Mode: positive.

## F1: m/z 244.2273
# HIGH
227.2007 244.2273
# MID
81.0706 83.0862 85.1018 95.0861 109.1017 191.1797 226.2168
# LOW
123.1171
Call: Neutral losses: NH3 to 227.2007, H2O to 226.2168. Peaks explained: 227.2007 C14H27O2+, 226.2168 C14H28NO+, 109.1017 C8H13+, 95.0861 C7H11+, 85.1018 C6H13+, 81.0706 C6H9+. [M+H]+ of C14H29NO2; a weak lead is N-lauroylethanolamine, CCCCCCCCCCCC(=O)NCCO or something close to it. RT = 325 s.
Ranked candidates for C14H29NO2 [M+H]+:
0.51 N-lauroylethanolamine, CCCCCCCCCCCC(=O)NCCO
0.11 N-(3-hydroxypropyl)undecanamide, CCCCCCCCCCC(=O)NCCCO
0.05 2-aminoethyl dodecanoate, CCCCCCCCCCCC(=O)OCCN
0.33 none of these

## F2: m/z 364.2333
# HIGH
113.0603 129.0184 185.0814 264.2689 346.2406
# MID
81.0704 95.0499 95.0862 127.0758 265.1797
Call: Fragments with one fitting formula: 95.0862 C7H11+, 95.0499 C6H7O+, 81.0704 C6H9+. No confident formula. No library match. RT = 327 s

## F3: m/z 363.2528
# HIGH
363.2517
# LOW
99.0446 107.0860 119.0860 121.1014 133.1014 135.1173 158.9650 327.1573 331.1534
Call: Peaks explained: 135.1173 C10H15+, 119.0860 C9H11+, 107.0860 C8H11+. Best ion formula, uncertain: C22H35O4+. RT = 328 s.
Ranked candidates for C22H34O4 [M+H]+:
0.14 CC(C)OC1C(O)CCC2(C)C1CCC1C3CCC(=O)C3(C)CC(=O)C12
0.05 C=C1CCC(O)C2(C)CCC3=C(C(C)C)C(OC(C)=O)CC3(C)CC12O
0.03 CCC1C2C(OC(C)O)CC3=CC(=O)CCC3(C)C2CCC1(C)C(C)=O
0.78 none of these

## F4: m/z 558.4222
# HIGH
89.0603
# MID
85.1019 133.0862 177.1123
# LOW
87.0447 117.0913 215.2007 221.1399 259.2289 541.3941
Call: Assigned ions: 177.1123 C8H17O4+, 133.0862 C6H13O3+, 89.0603 C4H9O2+, 85.1019 C6H13+. Tentatively CCCCCCCCCOCCOCCOCCOCCOCCOCCOCCOCCOCCO (C27H56O10, [M+NH4]+). RT = 334 s.
Ranked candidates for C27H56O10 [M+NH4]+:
0.70 CCCCCCCCCOCCOCCOCCOCCOCCOCCOCCOCCOCCO
0.30 none of these

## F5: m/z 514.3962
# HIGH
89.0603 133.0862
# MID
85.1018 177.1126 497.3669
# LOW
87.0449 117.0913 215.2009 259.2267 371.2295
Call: Peaks explained: 133.0862 C6H13O3+, 89.0603 C4H9O2+, 85.1018 C6H13+. Tentatively CCCCCCCCCOCCOCCOCCOCCOCCOCCOCCOCCO (C25H52O9, [M+NH4]+). RT = 336 s.
Ranked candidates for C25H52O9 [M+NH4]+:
0.65 CCCCCCCCCOCCOCCOCCOCCOCCOCCOCCOCCO
0.35 none of these

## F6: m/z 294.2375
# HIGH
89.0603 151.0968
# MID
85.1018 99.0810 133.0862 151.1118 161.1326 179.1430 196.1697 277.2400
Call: Fragments with one fitting formula: 89.0603 C4H9O2+, 85.1018 C6H13+. Commonly read as 89.0603 (polyethylene glycol unit), though other structures fit. No confident formula. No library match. RT = 339 s

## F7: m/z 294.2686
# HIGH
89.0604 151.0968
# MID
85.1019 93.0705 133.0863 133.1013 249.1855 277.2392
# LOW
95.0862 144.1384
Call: Fragments with one fitting formula: 93.0705 C7H9+, 89.0604 C4H9O2+, 85.1019 C6H13+. Commonly read as 89.0604 (polyethylene glycol unit), though other structures fit. No confident formula. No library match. RT = 340 s

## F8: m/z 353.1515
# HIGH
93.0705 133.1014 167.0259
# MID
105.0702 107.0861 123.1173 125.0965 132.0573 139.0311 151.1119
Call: Candidate ion formulas, none certain: C18H26O5P+ (score 0.81, explains 90%); C17H25N2O4S+ (score 0.16, explains 100%). The first would be C18H25O5P as [M+H]+. Under C18H26O5P+: assigned ions: 151.1119 C10H15O+, 133.1014 C10H13+, 125.0965 C8H13O+, 123.1173 C9H15+, 105.0702 C8H9+, 93.0705 C7H9+. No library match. RT = 348 s

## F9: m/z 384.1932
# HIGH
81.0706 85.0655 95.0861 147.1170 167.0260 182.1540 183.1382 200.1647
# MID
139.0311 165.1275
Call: Fragments with one fitting formula: 147.1170 C11H15+, 95.0861 C7H11+, 85.0655 C5H9O+, 81.0706 C6H9+. Candidate ion formulas, none certain: C20H31ClNO4+ (score 0.13, explains 97%). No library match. RT = 350 s

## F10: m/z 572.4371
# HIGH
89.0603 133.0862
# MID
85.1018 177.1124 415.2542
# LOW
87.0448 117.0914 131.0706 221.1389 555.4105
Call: Peaks explained: 177.1124 C8H17O4+, 133.0862 C6H13O3+, 89.0603 C4H9O2+. [M+NH4]+ of C28H58O10; a weak lead is CCCCCCCCCCOCCOCCOCCOCCOCCOCCOCCOCCOCCO or something close to it. Likely class: Organooxygen compounds. RT = 359 s.
Ranked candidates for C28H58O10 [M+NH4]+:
0.32 CCCCCCCCCCOCCOCCOCCOCCOCCOCCOCCOCCOCCO
0.04 CC(C)CCCCCCCOCCOCCOCCOCCOCCOCCOCCOCCOCCO
0.64 none of these

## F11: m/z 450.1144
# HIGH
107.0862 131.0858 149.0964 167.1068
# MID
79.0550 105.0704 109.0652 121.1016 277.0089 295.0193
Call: Fragments with one fitting formula: 131.0858 C10H11+, 121.1016 C9H13+, 107.0862 C8H11+, 105.0704 C8H9+, 79.0550 C6H7+. Candidate ion formulas, none certain: C19H20N3O10+ (score 0.42, explains 97%). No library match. RT = 363 s

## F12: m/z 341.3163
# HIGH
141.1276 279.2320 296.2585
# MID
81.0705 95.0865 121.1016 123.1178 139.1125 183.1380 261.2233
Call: Neutral losses: C2H7N to 296.2585. Ion C20H41N2O2+, likely [M+H]+ of C20H40N2O2; structure open. This scan alone may not settle the call. RT = 364 s

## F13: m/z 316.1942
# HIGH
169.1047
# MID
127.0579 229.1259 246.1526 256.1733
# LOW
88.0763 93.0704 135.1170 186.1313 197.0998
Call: Neutral losses: C2H4O2 to 256.1733. Main product ions: 256.1733 C14H26NOS+, 229.1259 C12H21O2S+, 169.1047 C10H17S+. Ion C16H30NO3S+, likely [M+H]+ of C16H29NO3S; structure open. RT = 369 s

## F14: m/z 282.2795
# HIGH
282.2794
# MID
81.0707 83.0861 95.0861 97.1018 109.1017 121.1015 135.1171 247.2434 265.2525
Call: Neutral losses: NH3 to 265.2525, H2O + NH3 to 247.2434. Tentatively the lipid FA 18:1 amide (C18H35NO, [M+H]+). RT = 369 s

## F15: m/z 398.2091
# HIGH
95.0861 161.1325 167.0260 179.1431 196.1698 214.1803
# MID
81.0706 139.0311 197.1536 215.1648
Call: Fragments with one fitting formula: 161.1325 C12H17+, 95.0861 C7H11+, 81.0706 C6H9+. Candidate ion formulas, none certain: C20H33NO5P+ (score 0.11, explains 100%). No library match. RT = 371 s

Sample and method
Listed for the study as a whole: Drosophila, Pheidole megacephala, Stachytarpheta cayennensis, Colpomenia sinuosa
Instrument: Q Exactive
Material: seawater dissolved organic matter
Method: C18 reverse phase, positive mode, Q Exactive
Latitude and longitude as deposited: 21.64 N, 158.07 W
Extract: methanol (100%)
Project: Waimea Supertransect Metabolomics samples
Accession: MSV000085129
